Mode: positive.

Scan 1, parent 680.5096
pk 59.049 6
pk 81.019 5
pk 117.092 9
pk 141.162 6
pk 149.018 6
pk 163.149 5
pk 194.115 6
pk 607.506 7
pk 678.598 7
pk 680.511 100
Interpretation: Tentative composition C39H70NO8+. RT 24.4 min.

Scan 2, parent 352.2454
pk 80.946 14
pk 81.018 100 = CH5O4+
pk 90.976 24
pk 94.027 10 = C3H5NNaO+
pk 108.042 12 = C4H7NNaO+
pk 136.072 10
pk 150.088 35
pk 165.114 20
pk 194.116 70 = C9H17NNaO2+
pk 195.121 14
Interpretation: Tentative composition C18H35NNaO4+. This scan alone may not settle the call. Confidence 0.72. RT 24.2 min.
Possible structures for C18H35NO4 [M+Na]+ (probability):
  CCCCCCCCC1OOC(CCCCCCCC(N)=O)O1 (in silico): 11%
  none of these: 89%

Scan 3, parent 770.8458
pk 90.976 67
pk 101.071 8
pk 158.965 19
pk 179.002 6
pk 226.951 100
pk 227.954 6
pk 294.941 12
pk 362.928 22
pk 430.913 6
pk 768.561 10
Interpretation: Probably not a sample metabolite as such: salt cluster ion, C8H15O23P2Na10+. Confidence 0.74. RT 24.3 min.

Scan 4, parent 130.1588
pk 46.064 22
pk 46.070 8
pk 57.070 25 = C4H9+ loss of C4H11N
pk 59.059 31
pk 74.096 10 = C4H12N+ loss of C4H8
pk 84.064 14
pk 88.112 100 = C5H14N+ loss of C3H6
pk 89.117 7
pk 128.061 11
pk 130.159 80 = precursor
Interpretation: The ion is C8H20N+. Class: Organonitrogen compounds. This scan alone may not settle the call. Confidence 0.97. RT 24.2 min.

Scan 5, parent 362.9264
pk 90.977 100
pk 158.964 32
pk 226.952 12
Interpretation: Probably not a sample metabolite as such: salt cluster ion, C5H5O10Na6+. Confidence 0.94. RT 24.2 min.

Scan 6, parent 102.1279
pk 58.065 41 = C3H8N+ loss of C3H8
pk 59.060 37
pk 72.079 3
pk 73.084 3
pk 74.096 31 = C4H12N+ loss of C2H4
pk 75.104 3
pk 102.128 100 = precursor
Interpretation: [M+H]+ of C6H15N, probably Triethylamine, CCN(CC)CC. Class: Organonitrogen compounds. Confidence 0.74. RT 24.2 min.
Possible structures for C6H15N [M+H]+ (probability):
  Triethylamine, CCN(CC)CC: 74%
  none of these: 26%

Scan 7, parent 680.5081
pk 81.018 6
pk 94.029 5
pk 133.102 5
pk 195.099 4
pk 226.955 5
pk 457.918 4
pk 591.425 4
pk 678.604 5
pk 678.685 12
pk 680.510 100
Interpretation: Fragments with one fitting formula: 94.029 C5H4NO+. RT 24.2 min.

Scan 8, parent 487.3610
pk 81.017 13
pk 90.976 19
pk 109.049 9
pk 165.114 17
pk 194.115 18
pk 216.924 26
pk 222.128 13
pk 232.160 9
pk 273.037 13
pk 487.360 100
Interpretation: Fragments with one fitting formula: 109.049 C3H9O4+. RT 24.4 min.

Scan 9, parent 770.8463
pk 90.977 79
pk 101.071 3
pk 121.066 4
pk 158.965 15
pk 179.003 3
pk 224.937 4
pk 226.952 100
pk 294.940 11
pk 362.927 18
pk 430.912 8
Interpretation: Probably not a sample metabolite as such: salt cluster ion, C8H15O23P2Na10+. Confidence 0.74. RT 24.3 min.

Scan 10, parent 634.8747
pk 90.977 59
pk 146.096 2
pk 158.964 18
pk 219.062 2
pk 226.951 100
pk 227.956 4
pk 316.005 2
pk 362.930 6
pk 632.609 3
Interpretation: Likely inorganic or metal-containing ion. Confidence 0.80. RT 24.3 min.

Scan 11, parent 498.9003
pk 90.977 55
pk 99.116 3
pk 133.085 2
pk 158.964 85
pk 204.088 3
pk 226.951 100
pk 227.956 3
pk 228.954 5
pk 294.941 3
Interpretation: Probably not a sample metabolite as such: salt cluster ion, C7H3O10F6Na6+. Confidence 0.96. RT 24.2 min.

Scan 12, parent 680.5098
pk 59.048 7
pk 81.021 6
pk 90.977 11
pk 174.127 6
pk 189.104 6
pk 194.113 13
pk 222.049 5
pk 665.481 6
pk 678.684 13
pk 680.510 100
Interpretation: Unknown. RT 24.3 min.

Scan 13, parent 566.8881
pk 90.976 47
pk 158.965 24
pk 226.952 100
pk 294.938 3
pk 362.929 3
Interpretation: Likely inorganic or metal-containing ion. Confidence 0.80. RT 24.3 min.

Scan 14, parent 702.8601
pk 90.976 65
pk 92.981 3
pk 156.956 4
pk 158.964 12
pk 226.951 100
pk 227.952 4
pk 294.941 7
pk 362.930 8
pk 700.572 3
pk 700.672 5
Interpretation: Probably not a sample metabolite as such: salt cluster ion, C7H14O21P2Na9+. This scan alone may not settle the call. Confidence 0.78. RT 24.2 min.

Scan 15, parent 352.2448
pk 80.949 11
pk 81.018 100 = CH5O4+
pk 90.977 11
pk 94.026 23 = C3H5NNaO+
pk 150.091 9 = C9H12NO+
pk 158.963 8
pk 165.112 14 = C7H17O4+
pk 194.116 55 = C9H17NNaO2+
pk 210.111 14 = C9H17NNaO3+
pk 216.927 9
Interpretation: C18H35NNaO4+; most likely C18H35NO4 as [M+Na]+. No structure assigned. Confidence 0.74. RT 24.2 min.
Possible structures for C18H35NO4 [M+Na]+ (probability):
  CCCCCCCCC1OOC(CCCCCCCC(N)=O)O1 (in silico): 19%
  none of these: 81%

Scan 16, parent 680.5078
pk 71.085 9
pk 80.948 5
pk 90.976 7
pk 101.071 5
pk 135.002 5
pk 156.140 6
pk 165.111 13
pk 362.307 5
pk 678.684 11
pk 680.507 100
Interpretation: Fragments with one fitting formula: 101.071 C4H9N2O+, 71.085 C5H11+. RT 24.4 min.

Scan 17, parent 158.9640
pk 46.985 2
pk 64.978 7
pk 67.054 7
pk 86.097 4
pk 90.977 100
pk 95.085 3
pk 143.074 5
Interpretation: Likely inorganic or metal-containing ion. This scan alone may not settle the call. Confidence 0.78. RT 24.3 min.

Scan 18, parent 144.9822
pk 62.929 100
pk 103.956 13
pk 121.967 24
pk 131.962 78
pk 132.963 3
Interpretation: Likely inorganic or metal-containing ion. Confidence 0.80. RT 24.2 min.

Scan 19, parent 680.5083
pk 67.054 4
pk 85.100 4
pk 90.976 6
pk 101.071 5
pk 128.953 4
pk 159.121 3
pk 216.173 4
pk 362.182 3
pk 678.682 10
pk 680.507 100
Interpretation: Fragments with one fitting formula: 101.071 C4H9N2O+, 67.054 C5H7+. RT 24.3 min.

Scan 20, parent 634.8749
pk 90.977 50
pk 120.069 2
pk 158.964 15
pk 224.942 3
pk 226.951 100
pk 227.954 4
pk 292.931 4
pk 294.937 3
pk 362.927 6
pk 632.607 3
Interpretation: Likely inorganic or metal-containing ion. Confidence 0.80. RT 24.3 min.

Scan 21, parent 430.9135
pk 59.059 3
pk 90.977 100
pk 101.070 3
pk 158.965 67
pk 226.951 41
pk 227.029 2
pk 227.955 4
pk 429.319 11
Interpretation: Probably not a sample metabolite as such: salt cluster ion, C6H6O12Na7+. Confidence 0.84. RT 24.4 min.

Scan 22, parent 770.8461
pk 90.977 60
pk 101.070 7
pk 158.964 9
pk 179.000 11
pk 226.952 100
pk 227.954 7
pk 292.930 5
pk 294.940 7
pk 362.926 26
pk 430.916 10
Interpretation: Probably not a sample metabolite as such: salt cluster ion, C8H15O23P2Na10+. Confidence 0.56. RT 24.3 min.

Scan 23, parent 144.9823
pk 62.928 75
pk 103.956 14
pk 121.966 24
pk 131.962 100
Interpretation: Likely inorganic or metal-containing ion. Confidence 0.80. RT 24.2 min.

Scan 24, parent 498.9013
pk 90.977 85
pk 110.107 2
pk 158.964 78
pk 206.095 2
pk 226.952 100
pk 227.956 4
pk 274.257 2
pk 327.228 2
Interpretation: Probably not a sample metabolite as such: salt cluster ion, C7H3O10F6Na6+. Confidence 0.96. RT 24.2 min.

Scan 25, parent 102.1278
pk 58.065 30 = C3H8N+ loss of C3H8
pk 59.060 27
pk 60.062 4
pk 72.080 6
pk 73.088 7
pk 74.096 33 = C4H12N+ loss of C2H4
pk 102.128 100 = precursor
Interpretation: [M+H]+ of C6H15N, probably Triethylamine, CCN(CC)CC. Class: Organonitrogen compounds. Confidence 0.73. RT 24.2 min.
Possible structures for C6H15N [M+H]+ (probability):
  Triethylamine, CCN(CC)CC: 73%
  none of these: 27%

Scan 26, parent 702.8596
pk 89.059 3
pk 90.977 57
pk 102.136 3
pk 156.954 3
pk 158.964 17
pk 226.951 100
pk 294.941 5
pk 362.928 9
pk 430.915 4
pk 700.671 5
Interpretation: Probably not a sample metabolite as such: salt cluster ion, C7H14O21P2Na9+. This scan alone may not settle the call. Confidence 0.79. RT 24.2 min.

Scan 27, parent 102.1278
pk 58.065 19 = C3H8N+ loss of C3H8
pk 58.073 4
pk 59.060 19
pk 60.080 3 = C3H10N+ loss of C3H6
pk 72.080 8 = C4H10N+ loss of C2H6
pk 74.096 33 = C4H12N+ loss of C2H4
pk 102.128 100 = precursor
Interpretation: [M+H]+ of C6H15N, probably Triethylamine, CCN(CC)CC. Class: Organonitrogen compounds. Confidence 0.73. RT 24.2 min.
Possible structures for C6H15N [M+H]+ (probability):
  Triethylamine, CCN(CC)CC: 73%
  none of these: 27%

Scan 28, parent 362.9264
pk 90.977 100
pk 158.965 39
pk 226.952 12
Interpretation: Probably not a sample metabolite as such: salt cluster ion, C5H5O10Na6+. Confidence 0.94. RT 24.2 min.

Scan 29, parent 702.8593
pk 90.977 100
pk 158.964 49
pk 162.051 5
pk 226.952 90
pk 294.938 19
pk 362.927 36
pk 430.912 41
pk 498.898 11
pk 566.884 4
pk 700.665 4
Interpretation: Probably not a sample metabolite as such: salt cluster ion, C10H10O20Na11+. Confidence 0.89. RT 24.2 min.

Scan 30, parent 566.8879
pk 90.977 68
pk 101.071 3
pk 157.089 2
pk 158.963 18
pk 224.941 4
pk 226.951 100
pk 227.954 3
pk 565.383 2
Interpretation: Likely inorganic or metal-containing ion. Confidence 0.80. RT 24.3 min.

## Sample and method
Organism: Pseudomonas aeruginosa
Acquired on: timsTOF Pro
Study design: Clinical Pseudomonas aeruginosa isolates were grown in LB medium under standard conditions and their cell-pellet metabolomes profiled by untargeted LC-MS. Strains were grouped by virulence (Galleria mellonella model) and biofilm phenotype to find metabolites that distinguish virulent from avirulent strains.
Time: grown to OD600 about 2
Extract: methanol
Strain: isolate ZG8038581181
Material: bacterial cell pellet
Medium: LB medium
Method: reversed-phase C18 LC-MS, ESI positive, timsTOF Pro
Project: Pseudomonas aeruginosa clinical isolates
Keywords: Pseudomonas aeruginosa
